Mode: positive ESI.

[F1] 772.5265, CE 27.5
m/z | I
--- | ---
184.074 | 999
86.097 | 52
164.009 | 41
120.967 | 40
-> Best ion formula, uncertain: C43H76NNaO7P+. This scan alone may not settle the call. Estimated probability 0.74. The spectrum may be mixed. RT = 10.7 min.
Fragment ions: m/z 86.097 C5H12N+; m/z 164.009 C2H8NNaO4P+

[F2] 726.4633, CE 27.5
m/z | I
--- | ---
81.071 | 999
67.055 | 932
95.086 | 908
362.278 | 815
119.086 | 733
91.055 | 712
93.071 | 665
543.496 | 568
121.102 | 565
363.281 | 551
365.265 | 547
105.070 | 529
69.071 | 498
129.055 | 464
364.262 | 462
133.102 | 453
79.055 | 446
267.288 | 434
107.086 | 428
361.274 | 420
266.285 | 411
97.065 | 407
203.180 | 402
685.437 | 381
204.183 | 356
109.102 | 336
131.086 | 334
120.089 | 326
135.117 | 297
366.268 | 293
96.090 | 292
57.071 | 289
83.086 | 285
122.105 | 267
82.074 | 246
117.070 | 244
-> By mass alone: 135.117 C10H15+, 133.102 C10H13+, 131.086 C10H11+, 129.055 C6H9O3+, 121.102 C9H13+, 119.086 C9H11+, 117.070 C9H9+, 109.102 C8H13+, 107.086 C8H11+, 105.070 C8H9+, 97.065 C6H9O+, 95.086 C7H11+, 93.071 C7H9+, 91.055 C7H7+. The spectrum may be mixed. RT = 10.8 min

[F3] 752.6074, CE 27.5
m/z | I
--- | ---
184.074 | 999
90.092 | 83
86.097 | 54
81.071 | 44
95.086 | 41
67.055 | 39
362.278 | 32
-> By mass alone: 90.092 C4H12NO+, 86.097 C5H12N+. RT = 10.7 min

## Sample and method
Organism: Homo sapiens
Acquired on: Thermo Q Exactive Orbitrap
Clinical group: healthy
Extract: acetonitrile phase (polar lipids)
Material: adipose tissue
This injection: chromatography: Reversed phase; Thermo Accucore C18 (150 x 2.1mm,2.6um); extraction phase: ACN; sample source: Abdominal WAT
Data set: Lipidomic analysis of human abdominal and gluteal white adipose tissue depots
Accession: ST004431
